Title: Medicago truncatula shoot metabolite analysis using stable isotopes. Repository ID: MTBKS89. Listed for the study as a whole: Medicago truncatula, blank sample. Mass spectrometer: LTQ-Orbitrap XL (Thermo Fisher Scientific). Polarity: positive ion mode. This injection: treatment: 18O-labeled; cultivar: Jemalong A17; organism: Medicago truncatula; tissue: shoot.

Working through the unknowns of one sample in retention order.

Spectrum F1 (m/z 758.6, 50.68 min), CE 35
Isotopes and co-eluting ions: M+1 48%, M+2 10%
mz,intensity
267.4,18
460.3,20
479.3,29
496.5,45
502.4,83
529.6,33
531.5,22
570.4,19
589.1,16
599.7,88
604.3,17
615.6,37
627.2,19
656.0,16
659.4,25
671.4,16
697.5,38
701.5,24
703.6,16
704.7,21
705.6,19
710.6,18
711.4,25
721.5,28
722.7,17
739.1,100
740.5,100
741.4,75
Tentative composition C42H81NO8P+. The call may need more than this one scan.

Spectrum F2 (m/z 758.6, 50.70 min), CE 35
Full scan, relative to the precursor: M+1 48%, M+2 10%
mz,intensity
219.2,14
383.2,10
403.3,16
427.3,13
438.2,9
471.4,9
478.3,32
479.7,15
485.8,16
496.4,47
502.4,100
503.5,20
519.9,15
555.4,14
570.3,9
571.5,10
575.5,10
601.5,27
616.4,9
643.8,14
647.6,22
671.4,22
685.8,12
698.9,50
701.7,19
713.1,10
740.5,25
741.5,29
Tentative composition C42H81NO8P+. The call may need more than this one scan.

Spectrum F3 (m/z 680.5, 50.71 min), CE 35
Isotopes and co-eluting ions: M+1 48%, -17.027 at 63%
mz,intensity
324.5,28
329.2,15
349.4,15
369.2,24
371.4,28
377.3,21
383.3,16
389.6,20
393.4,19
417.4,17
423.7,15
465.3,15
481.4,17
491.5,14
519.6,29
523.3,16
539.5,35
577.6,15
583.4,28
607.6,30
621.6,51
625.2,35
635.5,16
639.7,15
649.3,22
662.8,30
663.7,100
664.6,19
Tentative composition C42H67NO4P+. The call may need more than this one scan.

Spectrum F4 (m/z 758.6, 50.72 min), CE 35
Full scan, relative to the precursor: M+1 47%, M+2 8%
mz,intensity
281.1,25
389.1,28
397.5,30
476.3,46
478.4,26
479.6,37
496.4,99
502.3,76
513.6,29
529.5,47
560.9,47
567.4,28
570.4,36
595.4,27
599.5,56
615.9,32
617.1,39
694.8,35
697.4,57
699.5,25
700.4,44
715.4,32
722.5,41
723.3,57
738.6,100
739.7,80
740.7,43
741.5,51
Tentative composition C42H81NO8P+. The call may need more than this one scan.

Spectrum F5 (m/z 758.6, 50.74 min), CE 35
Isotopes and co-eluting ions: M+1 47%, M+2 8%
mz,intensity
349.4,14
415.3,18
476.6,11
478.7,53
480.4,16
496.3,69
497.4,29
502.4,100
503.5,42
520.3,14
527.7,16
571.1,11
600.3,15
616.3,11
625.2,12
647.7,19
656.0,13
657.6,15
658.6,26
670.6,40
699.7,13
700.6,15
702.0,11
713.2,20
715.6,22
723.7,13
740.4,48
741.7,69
Tentative composition C42H81NO8P+. The call may need more than this one scan.

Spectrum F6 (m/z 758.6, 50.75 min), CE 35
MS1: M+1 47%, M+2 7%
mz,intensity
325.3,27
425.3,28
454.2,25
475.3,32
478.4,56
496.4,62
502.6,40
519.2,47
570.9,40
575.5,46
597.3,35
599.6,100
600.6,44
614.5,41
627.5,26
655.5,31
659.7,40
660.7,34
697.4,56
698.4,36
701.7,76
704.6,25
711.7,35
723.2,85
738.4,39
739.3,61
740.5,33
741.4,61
Tentative composition C42H81NO8P+. The call may need more than this one scan.

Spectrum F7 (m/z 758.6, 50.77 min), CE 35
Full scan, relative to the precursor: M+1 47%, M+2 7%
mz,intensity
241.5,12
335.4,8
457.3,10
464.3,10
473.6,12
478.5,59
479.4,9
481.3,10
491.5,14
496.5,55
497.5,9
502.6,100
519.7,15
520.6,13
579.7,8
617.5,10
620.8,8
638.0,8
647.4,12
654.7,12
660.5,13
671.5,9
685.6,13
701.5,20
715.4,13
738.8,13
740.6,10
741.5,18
Tentative composition C42H81NO8P+. The call may need more than this one scan.

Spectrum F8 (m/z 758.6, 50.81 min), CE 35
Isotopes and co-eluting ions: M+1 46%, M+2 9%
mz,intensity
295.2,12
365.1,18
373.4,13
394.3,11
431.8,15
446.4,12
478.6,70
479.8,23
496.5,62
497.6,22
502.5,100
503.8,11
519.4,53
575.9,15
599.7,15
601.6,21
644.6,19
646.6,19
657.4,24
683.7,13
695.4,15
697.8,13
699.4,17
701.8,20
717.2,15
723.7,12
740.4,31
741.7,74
Tentative composition C42H81NO8P+. The call may need more than this one scan.

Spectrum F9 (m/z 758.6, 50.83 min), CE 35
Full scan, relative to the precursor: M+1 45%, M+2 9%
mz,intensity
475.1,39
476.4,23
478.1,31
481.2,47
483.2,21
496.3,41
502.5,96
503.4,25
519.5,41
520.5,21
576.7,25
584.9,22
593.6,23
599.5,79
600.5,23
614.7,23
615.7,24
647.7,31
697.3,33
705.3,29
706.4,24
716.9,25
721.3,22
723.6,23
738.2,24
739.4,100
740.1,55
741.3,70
Tentative composition C42H81NO8P+. The call may need more than this one scan.

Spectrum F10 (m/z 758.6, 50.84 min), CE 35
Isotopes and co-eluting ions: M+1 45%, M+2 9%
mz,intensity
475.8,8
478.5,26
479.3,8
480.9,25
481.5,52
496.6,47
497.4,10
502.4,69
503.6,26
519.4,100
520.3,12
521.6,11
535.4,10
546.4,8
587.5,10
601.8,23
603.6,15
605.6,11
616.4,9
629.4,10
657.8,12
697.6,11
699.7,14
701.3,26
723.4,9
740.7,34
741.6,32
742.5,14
Tentative composition C42H81NO8P+. The call may need more than this one scan.

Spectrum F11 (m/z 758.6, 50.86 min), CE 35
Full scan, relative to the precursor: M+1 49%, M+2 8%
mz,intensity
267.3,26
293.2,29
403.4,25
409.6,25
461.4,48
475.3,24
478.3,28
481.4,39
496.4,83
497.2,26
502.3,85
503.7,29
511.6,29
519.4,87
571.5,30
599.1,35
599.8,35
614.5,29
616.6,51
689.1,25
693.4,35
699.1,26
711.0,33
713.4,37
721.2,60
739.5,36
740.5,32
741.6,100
Tentative composition C42H81NO8P+. The call may need more than this one scan.

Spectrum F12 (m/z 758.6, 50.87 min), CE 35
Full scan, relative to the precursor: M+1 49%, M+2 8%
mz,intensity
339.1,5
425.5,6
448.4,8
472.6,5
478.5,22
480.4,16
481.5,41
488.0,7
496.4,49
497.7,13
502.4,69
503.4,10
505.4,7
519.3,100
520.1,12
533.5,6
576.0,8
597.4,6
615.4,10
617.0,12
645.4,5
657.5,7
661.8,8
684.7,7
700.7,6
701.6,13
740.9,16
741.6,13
Tentative composition C42H81NO8P+. The call may need more than this one scan.

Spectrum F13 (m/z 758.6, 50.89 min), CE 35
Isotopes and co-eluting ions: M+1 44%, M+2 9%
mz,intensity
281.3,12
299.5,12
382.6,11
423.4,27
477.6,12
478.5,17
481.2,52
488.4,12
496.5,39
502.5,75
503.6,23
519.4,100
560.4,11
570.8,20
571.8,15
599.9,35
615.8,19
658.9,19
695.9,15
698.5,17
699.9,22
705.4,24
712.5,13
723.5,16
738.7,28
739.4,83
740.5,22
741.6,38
Tentative composition C42H81NO8P+. The call may need more than this one scan.

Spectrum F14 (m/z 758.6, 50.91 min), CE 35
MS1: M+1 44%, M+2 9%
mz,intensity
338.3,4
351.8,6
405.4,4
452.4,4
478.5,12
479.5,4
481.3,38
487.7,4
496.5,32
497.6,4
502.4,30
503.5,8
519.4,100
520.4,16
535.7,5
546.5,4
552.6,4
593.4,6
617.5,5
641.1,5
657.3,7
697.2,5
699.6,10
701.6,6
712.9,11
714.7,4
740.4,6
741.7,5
Tentative composition C42H81NO8P+. The call may need more than this one scan.

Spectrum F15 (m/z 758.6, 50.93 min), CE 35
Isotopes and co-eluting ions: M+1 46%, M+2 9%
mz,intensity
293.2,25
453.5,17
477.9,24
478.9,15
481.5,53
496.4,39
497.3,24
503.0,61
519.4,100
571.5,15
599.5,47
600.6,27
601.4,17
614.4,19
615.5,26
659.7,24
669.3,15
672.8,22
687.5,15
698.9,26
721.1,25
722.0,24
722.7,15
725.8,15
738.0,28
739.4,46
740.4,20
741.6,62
Tentative composition C42H81NO8P+. The call may need more than this one scan.

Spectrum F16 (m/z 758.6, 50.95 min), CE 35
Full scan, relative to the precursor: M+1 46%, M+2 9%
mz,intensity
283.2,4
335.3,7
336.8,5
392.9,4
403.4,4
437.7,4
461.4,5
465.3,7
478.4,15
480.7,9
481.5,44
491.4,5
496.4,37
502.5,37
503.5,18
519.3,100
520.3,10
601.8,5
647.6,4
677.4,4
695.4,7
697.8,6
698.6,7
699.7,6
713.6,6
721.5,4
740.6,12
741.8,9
Tentative composition C42H81NO8P+. The call may need more than this one scan.

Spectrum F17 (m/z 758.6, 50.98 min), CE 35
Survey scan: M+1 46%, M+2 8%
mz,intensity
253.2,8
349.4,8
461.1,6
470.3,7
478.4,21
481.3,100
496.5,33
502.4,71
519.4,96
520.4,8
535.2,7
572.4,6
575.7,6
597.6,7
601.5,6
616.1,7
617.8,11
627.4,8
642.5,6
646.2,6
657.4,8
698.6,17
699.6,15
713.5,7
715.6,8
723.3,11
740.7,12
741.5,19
Tentative composition C42H81NO8P+. The call may need more than this one scan.

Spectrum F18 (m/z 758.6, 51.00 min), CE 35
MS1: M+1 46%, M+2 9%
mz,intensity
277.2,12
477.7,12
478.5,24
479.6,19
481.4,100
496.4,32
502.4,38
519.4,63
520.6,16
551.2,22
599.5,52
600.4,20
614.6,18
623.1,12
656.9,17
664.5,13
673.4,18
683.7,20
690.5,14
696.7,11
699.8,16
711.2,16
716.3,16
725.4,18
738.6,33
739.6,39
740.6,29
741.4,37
Tentative composition C42H81NO8P+. The call may need more than this one scan.

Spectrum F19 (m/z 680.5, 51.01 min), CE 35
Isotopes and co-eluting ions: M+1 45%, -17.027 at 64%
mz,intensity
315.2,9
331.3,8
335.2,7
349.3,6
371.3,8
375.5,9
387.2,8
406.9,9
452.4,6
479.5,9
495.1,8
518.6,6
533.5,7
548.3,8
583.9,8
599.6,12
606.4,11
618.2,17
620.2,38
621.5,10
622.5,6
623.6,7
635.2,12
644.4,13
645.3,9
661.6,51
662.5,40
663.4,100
Tentative composition C42H67NO4P+. The call may need more than this one scan.
